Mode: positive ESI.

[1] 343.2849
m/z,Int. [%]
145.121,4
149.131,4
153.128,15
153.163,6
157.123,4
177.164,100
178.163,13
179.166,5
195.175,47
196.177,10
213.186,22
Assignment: Tentatively 3-hexanoyloxytetradecanoic acid, CCCCCCCCCCCC(CC(=O)O)OC(=O)CCCCC or a related isomer (C20H38O4, [M+H]+). Eluted at 4.8 min.
Annotated peaks: m/z 153.128 C10H17O+ | m/z 177.164 C13H21+ | m/z 195.175 C13H23O+ | m/z 213.186 C13H25O2+
Ranked candidates for C20H38O4 [M+H]+: 3-heptanoyloxytridecanoic acid, CCCCCCCCCCC(CC(=O)O)OC(=O)CCCCCC 0.28 | 3-hexanoyloxytetradecanoic acid, CCCCCCCCCCCC(CC(=O)O)OC(=O)CCCCC 0.23 | 7-heptanoyloxytridecanoic acid, CCCCCCC(=O)OC(CCCCCC)CCCCCC(=O)O 0.05 | not listed 0.44

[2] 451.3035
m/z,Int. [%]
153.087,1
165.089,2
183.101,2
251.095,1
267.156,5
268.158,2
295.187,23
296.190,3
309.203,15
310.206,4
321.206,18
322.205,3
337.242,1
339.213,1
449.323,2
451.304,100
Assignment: Ion C24H44NaO6+, likely [M+Na]+ of C24H44O6; structure open. Eluted at 4.8 min.
Annotated peaks: m/z 165.089 C8H14NaO2+ | m/z 183.101 C10H15O3+ | m/z 267.156 C13H24NaO4+ | m/z 295.187 C15H28NaO4+ | m/z 309.203 C16H30NaO4+ | m/z 339.213 C17H32NaO5+ | m/z 451.304 C24H44NaO6+ precursor
Ranked candidates for C24H44O6 [M+Na]+: Triheptanoin, CCCCCCC(=O)OCC(COC(=O)CCCCCC)OC(=O)CCCCCC 0.39 | Sorbitan monooleate, CCCCCCCCC=CCCCCCCCC(=O)OCC(O)C1OCC(O)C1O 0.05 | not listed 0.56

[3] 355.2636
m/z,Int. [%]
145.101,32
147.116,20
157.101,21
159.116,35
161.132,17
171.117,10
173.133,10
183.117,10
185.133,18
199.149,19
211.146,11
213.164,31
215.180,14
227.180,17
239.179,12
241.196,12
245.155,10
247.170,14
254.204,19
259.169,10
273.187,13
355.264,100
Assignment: Ion C24H35O2+, likely [M+H-2H2O]+ of C24H38O4; structure open. Eluted at 4.9 min.
Annotated peaks: m/z 145.101 C11H13+ | m/z 147.116 C11H15+ | m/z 157.101 C12H13+ | m/z 159.116 C12H15+ | m/z 161.132 C12H17+ | m/z 171.117 C13H15+ | m/z 173.133 C13H17+ | m/z 183.117 C14H15+ | m/z 185.133 C14H17+ | m/z 199.149 C15H19+ | m/z 213.164 C16H21+ | m/z 215.180 C16H23+ | m/z 227.180 C17H23+ | m/z 239.179 C18H23+ | m/z 241.196 C18H25+ | m/z 247.170 C16H23O2+ | m/z 254.204 C19H26+• | m/z 259.169 C17H23O2+ (loss of C7H12) | m/z 355.264 C24H35O2+ precursor
Ranked candidates for C24H38O4 [M+H-2H2O]+: Apocholic acid, CC(CCC(=O)O)C1CCC2=C3CCC4CC(O)CCC4(C)C3CC(O)C21C 0.30 | CC(CCC(=O)O)C1CCC2C3C(O)CC4CCC=CC4(C)C3CC(O)C12C 0.07 | 3alpha,7beta-Dihydroxy-5beta-chol-22-en-24-oic Acid, CC(C=CC(=O)O)C1CCC2C3C(O)CC4CC(O)CCC4(C)C3CCC12C 0.03 | not listed 0.60

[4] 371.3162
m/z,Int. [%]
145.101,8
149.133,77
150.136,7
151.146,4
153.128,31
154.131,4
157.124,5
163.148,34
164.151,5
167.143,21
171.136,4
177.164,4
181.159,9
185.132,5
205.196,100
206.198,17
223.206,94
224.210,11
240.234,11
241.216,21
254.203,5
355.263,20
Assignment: Ion formula C22H43O4+; adduct and structure open. Eluted at 4.9 min.
Annotated peaks: m/z 145.101 C11H13+ | m/z 149.133 C11H17+ | m/z 153.128 C10H17O+ | m/z 163.148 C12H19+ | m/z 167.143 C11H19O+ | m/z 177.164 C13H21+ | m/z 181.159 C12H21O+ | m/z 185.132 C14H17+ | m/z 223.206 C15H27O+ | m/z 241.216 C15H29O2+

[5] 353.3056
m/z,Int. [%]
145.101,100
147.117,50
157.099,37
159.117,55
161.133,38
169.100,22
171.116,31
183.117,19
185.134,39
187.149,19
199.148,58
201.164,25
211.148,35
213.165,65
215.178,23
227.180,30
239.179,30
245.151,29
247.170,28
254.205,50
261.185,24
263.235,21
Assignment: Tentative composition C22H41O3+. Much of the strong signal is not assigned to this ion. Eluted at 4.9 min.

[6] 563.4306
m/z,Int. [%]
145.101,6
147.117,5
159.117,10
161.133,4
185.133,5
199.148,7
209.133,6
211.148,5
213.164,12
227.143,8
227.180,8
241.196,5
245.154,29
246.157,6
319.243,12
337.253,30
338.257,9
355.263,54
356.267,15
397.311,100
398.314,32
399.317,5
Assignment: Ion formula C34H59O6+; adduct and structure open. Much of the strong signal is not assigned to this ion. Eluted at 5.0 min.

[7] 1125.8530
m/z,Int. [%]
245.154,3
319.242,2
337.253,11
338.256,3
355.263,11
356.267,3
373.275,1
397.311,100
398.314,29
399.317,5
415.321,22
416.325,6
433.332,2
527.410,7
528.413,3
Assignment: Ion C68H117O12+, likely [2M+H]+ of C34H58O6; structure open. This ion alone may not settle the call. Eluted at 5.0 min.
Annotated peaks: m/z 337.253 C24H33O+ | m/z 355.263 C24H35O2+ | m/z 397.311 C27H41O2+ | m/z 415.321 C27H43O3+

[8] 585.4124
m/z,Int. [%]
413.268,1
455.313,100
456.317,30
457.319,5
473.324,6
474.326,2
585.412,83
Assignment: Ion C34H58NaO6+, likely [M+Na]+ of C34H58O6; structure open. This ion alone may not settle the call. Eluted at 5.1 min.
Annotated peaks: m/z 455.313 C27H44NaO4+ | m/z 473.324 C27H46NaO5+ | m/z 585.412 C34H58NaO6+ precursor

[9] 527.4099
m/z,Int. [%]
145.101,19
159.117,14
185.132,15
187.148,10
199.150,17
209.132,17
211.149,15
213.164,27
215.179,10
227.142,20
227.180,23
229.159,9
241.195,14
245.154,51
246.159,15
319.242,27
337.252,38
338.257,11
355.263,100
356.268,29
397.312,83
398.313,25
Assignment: Tentatively CCCCCCCCCC(=O)OC1CCC2(C)C(C1)CC(O)C1C2CC(O)C2(C)C(C(C)CCC(=O)O)CCC12 or a related isomer (C34H58O6, [M+H-2H2O]+). Eluted at 5.1 min.
Annotated peaks: m/z 145.101 C11H13+ | m/z 159.117 C12H15+ | m/z 185.132 C14H17+ | m/z 187.148 C14H19+ | m/z 209.132 C16H17+ | m/z 211.149 C16H19+ | m/z 213.164 C16H21+ | m/z 215.179 C16H23+ | m/z 227.142 C16H19O+ | m/z 227.180 C17H23+ | m/z 229.159 C16H21O+ | m/z 241.195 C18H25+ | m/z 245.154 C16H21O2+ | m/z 337.252 C24H33O+ | m/z 355.263 C24H35O2+ | m/z 397.312 C27H41O2+
Ranked candidates: CCCCCCCCCC(=O)OC1CCC2(C)C(C1)CC(O)C1C2CC(O)C2(C)C(C(C)CCC(=O)O)CCC12 as [M+H-2H2O]+ 0.23 | CC(C)=CCCC(C)=CCOC(=O)CCC(C)C1CCC2C3C(O)CC4CC(O)CCC4(C)C3CC(O)C12C as [M+H-H2O]+ 0.04 | CCCCCC=CC=CCOC(=O)CCC(C)C1CCC2C3C(O)CC4CC(O)CCC4(C)C3CC(O)C12C as [M+H-H2O]+ (in silico) 0.03 | not listed 0.70

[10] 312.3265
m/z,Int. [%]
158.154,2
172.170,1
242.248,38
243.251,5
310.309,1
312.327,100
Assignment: Tentatively amylamine-C15:0, CCCCCCCCCCCCCCC(=O)NCCCCC or a related isomer (C20H41NO, [M+H]+). Eluted at 5.2 min.
Annotated peaks: m/z 158.154 C9H20NO+ | m/z 242.248 C15H32NO+ (loss of C5H10) | m/z 312.327 C20H42NO+ precursor
Ranked candidates for C20H41NO [M+H]+: amylamine-C15:0, CCCCCCCCCCCCCCC(=O)NCCCCC 0.53 | CCCCCCCCCCCCCCC(=O)NCCC(C)C (in silico) 0.05 | not listed 0.42

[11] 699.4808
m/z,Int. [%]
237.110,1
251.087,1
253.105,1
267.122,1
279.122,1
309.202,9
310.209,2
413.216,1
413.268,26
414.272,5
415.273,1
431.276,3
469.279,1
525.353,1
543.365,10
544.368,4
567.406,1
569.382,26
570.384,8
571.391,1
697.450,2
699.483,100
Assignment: Tentative composition C40H68NaO8+. A better scan would help confirm this. Eluted at 5.2 min.
Annotated peaks: m/z 237.110 C11H18NaO4+ | m/z 253.105 C11H18NaO5+ | m/z 431.276 C24H40NaO5+ | m/z 543.365 C31H52NaO6+ | m/z 569.382 C33H54NaO6+ | m/z 699.483 C40H68NaO8+ precursor

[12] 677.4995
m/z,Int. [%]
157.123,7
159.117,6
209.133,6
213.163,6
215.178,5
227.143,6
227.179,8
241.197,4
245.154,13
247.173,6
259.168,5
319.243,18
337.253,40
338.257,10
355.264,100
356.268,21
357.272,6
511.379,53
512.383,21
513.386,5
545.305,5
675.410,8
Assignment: Tentative composition C40H69O8+. This ion alone may not settle the call. Eluted at 5.2 min.
Annotated peaks: m/z 157.123 C9H17O2+ | m/z 159.117 C12H15+ | m/z 209.133 C16H17+ | m/z 227.143 C16H19O+ | m/z 227.179 C17H23+ | m/z 245.154 C16H21O2+ | m/z 319.243 C24H31+ | m/z 337.253 C24H33O+ | m/z 355.264 C24H35O2+

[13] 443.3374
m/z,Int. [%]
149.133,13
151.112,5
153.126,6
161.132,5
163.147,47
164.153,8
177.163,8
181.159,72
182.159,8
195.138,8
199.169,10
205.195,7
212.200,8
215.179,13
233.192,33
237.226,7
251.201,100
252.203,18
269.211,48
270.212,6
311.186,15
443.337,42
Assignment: Ion C25H47O6+, likely [M+H]+ of C25H46O6; structure open. A better scan would help confirm this. Eluted at 5.2 min.
Annotated peaks: m/z 149.133 C11H17+ | m/z 151.112 C10H15O+ | m/z 161.132 C12H17+ | m/z 181.159 C12H21O+ | m/z 195.138 C12H19O2+ | m/z 199.169 C12H23O2+ | m/z 205.195 C15H25+ | m/z 215.179 C16H23+ | m/z 251.201 C16H27O2+ | m/z 269.211 C16H29O3+ | m/z 443.337 C25H47O6+ precursor

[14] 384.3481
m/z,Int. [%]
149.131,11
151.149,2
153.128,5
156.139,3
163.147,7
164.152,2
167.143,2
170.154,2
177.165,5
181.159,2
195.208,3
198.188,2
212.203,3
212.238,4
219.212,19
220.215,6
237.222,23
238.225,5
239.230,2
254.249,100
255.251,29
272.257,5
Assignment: Ion C23H46NO3+, likely [M+H]+ of C23H45NO3; structure open. Eluted at 5.4 min.
Annotated peaks: m/z 153.128 C10H17O+ | m/z 163.147 C12H19+ | m/z 237.222 C16H29O+ | m/z 254.249 C16H32NO+

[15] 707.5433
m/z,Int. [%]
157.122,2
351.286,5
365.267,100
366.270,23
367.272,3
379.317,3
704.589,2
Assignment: Tentative composition C40H76NaO8+. Eluted at 5.4 min.
Annotated peaks: m/z 351.286 C20H40NaO3+ | m/z 365.267 C20H38NaO4+

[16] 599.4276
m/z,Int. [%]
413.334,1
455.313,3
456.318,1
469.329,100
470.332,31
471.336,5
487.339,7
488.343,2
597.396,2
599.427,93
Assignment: Ion C35H60NaO6+, likely [M+Na]+ of C35H60O6; structure open. A better scan would help confirm this. Eluted at 5.4 min.
Annotated peaks: m/z 469.329 C28H46NaO4+ | m/z 487.339 C28H48NaO5+ | m/z 599.427 C35H60NaO6+ precursor

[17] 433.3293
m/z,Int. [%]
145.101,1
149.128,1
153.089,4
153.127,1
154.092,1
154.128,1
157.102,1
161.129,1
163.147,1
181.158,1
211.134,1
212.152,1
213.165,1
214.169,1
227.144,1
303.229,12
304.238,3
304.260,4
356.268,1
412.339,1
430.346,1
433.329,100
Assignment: Tentative composition C27H45O4+. A better scan would help confirm this. Eluted at 5.4 min.

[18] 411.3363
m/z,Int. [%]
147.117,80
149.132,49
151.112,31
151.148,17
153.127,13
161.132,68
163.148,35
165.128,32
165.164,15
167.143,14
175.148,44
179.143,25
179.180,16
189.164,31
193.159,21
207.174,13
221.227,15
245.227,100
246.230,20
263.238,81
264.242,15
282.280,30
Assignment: Fragments with one fitting formula: 167.143 C11H19O+, 165.164 C12H21+, 165.128 C11H17O+, 163.148 C12H19+, 161.132 C12H17+, 151.148 C11H19+, 149.132 C11H17+, 147.117 C11H15+. Formula candidates: C27H43N2O+, score 0.43. Eluted at 5.4 min.

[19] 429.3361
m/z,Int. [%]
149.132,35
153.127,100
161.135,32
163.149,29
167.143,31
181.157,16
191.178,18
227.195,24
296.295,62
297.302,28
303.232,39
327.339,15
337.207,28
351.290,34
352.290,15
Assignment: Tentative composition C28H45O3+. Eluted at 5.4 min.
Annotated peaks: m/z 149.132 C11H17+ | m/z 153.127 C10H17O+ | m/z 163.149 C12H19+ | m/z 167.143 C11H19O+ | m/z 303.232 C20H31O2+ | m/z 351.290 C22H39O3+ (loss of C6H6)

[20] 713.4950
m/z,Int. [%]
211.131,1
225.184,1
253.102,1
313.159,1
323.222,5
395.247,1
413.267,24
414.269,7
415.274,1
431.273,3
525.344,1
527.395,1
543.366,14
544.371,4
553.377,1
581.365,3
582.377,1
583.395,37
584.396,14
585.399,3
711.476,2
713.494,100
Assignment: Ion formula C41H70NaO8+; adduct and structure open. This ion alone may not settle the call. Eluted at 5.5 min.

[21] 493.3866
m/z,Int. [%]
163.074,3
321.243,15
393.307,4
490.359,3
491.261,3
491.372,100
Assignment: Tentative composition C30H53O5+. A better scan would help confirm this. Eluted at 5.5 min.

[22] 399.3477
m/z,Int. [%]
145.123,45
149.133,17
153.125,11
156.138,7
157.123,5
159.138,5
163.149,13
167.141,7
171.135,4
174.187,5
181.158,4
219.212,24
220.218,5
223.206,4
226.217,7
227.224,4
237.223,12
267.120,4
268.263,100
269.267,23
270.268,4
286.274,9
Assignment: Ion C24H47O4+, likely [M+H]+ of C24H46O4; structure open. Eluted at 5.6 min.

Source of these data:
Mass spectrometer: maXis
Sample: material: synthetic acyl ester mixture with fatty acid C7:0; run type: standard; method: LC-MS/MS, maXis Q-ToF, positive mode
Project: Synthetic mixtures of acyl esters
